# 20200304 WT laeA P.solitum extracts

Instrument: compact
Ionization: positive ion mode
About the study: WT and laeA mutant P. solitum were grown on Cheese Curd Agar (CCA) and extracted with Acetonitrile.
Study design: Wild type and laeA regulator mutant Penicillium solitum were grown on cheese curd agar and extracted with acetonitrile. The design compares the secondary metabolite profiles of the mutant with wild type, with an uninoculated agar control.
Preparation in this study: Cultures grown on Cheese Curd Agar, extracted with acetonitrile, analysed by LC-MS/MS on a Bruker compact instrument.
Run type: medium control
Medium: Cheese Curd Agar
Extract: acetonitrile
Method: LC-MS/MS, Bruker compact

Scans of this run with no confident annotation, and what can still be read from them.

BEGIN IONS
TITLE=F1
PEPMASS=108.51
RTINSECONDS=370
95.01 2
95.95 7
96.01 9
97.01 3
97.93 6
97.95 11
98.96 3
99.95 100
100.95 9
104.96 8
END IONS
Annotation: Reads as inorganic or metal-containing ion.

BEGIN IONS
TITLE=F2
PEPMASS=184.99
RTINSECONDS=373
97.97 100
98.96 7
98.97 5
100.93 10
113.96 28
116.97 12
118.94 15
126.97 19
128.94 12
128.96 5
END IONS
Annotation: Reads as inorganic or metal-containing ion.

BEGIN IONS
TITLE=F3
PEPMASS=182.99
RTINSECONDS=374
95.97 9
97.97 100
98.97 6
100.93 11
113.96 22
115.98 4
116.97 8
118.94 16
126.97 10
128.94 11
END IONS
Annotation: Reads as inorganic or metal-containing ion.

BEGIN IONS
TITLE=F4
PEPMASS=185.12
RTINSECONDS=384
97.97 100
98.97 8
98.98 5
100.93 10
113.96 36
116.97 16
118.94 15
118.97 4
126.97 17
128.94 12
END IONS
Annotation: Tentative composition C10H17O3+. The call may need more than this one scan.

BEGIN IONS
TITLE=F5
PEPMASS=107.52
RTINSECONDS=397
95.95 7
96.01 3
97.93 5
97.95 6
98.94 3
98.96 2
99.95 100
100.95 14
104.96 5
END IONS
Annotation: Reads as inorganic or metal-containing ion.

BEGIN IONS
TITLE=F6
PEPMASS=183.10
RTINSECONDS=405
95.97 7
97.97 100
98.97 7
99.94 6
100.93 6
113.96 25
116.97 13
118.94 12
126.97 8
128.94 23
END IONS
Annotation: Reads as inorganic or metal-containing ion.

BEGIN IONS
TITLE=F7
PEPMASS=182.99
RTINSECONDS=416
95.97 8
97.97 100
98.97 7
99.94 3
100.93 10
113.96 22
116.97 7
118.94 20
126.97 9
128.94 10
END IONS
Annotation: Reads as inorganic or metal-containing ion.

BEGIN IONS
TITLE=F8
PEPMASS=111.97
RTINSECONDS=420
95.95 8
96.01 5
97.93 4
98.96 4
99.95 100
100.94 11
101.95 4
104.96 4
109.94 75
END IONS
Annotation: Reads as inorganic or metal-containing ion.

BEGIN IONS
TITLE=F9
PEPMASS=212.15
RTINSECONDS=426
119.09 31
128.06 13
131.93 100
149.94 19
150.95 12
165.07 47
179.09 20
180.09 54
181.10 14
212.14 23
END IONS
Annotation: Tentative composition C15H18N+. This scan alone may not settle the call.

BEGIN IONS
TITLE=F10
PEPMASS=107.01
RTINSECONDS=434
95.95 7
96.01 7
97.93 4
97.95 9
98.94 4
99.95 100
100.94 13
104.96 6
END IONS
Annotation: Reads as inorganic or metal-containing ion.

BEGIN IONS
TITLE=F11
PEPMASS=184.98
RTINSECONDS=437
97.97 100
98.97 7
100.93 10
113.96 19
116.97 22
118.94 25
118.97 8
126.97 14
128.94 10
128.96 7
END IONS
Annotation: Reads as inorganic or metal-containing ion.

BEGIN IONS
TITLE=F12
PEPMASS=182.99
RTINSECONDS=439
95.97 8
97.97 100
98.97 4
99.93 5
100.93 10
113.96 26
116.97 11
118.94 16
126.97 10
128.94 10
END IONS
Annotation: Reads as inorganic or metal-containing ion.

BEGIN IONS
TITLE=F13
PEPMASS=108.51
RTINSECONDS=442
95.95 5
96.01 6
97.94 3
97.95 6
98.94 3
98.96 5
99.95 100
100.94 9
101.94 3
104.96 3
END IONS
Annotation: Reads as inorganic or metal-containing ion.

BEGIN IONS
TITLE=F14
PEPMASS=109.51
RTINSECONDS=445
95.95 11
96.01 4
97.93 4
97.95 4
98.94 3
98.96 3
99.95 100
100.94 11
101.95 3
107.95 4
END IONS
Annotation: Reads as inorganic or metal-containing ion.

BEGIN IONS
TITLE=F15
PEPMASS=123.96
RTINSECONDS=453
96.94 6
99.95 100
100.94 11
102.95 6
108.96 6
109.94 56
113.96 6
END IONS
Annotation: Reads as inorganic or metal-containing ion.

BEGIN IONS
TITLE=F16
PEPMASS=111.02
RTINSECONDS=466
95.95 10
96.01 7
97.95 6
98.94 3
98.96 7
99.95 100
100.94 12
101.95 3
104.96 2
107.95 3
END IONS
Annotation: Reads as inorganic or metal-containing ion.

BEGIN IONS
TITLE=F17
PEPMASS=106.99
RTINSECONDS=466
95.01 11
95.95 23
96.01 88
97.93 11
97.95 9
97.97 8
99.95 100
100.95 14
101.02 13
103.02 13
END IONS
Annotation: Reads as inorganic or metal-containing ion.

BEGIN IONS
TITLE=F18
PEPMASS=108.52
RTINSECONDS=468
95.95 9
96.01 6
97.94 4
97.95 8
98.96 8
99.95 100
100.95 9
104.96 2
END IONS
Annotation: Reads as inorganic or metal-containing ion.

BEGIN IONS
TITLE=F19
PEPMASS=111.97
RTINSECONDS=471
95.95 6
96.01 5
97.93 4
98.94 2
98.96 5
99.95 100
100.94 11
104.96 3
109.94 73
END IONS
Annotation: Reads as inorganic or metal-containing ion.

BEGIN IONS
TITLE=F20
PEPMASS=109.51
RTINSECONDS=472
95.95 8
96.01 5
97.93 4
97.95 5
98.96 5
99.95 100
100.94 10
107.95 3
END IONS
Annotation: Reads as inorganic or metal-containing ion.

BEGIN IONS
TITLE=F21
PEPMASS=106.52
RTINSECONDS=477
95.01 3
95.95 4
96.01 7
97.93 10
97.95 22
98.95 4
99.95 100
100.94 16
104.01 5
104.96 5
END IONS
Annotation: Reads as inorganic or metal-containing ion.

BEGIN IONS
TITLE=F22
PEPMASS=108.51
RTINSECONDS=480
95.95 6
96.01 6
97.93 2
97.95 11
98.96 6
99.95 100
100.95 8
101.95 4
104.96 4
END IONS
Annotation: Reads as inorganic or metal-containing ion.

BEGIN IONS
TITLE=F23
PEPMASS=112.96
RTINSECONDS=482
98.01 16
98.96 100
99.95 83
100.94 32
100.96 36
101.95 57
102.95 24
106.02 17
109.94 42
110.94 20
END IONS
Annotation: Reads as inorganic or metal-containing ion.

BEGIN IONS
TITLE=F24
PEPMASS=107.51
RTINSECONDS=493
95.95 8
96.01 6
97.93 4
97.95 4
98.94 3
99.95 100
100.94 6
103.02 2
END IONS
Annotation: Reads as inorganic or metal-containing ion.

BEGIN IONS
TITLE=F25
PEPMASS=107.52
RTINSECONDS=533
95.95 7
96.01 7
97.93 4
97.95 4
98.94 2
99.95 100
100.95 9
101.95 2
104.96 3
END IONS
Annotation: Reads as inorganic or metal-containing ion.

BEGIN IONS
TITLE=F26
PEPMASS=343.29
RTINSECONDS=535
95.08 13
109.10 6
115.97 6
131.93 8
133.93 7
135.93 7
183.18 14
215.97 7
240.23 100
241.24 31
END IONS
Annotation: Tentative composition C19H39N2O3+. Class: Carboxylic acids and derivatives.

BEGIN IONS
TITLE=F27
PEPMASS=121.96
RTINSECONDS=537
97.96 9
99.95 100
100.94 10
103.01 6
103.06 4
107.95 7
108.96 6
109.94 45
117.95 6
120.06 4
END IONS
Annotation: Reads as inorganic or metal-containing ion.

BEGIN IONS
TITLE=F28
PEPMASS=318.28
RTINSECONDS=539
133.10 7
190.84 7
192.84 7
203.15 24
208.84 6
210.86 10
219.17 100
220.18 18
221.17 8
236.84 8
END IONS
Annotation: Tentative composition C21H36NO+.

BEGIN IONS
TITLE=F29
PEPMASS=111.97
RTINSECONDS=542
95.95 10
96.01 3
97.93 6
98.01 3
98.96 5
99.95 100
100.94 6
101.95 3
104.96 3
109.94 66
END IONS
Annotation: Reads as inorganic or metal-containing ion.

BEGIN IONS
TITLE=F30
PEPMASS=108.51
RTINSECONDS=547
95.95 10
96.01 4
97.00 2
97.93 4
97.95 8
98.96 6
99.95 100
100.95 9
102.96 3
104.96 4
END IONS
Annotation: Reads as inorganic or metal-containing ion.

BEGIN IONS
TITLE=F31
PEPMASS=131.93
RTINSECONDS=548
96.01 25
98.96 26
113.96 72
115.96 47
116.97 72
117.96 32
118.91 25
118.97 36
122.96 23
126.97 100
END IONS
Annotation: Reads as inorganic or metal-containing ion.

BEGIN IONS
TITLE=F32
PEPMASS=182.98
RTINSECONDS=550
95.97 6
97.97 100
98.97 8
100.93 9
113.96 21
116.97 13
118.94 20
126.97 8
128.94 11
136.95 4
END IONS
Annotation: Reads as inorganic or metal-containing ion.

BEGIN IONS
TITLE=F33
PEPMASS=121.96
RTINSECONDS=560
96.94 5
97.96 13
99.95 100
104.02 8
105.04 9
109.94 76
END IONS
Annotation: Reads as inorganic or metal-containing ion.

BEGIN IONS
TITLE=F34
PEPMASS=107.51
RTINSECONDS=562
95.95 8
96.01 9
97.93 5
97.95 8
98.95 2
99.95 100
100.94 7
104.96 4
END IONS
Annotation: Reads as inorganic or metal-containing ion.
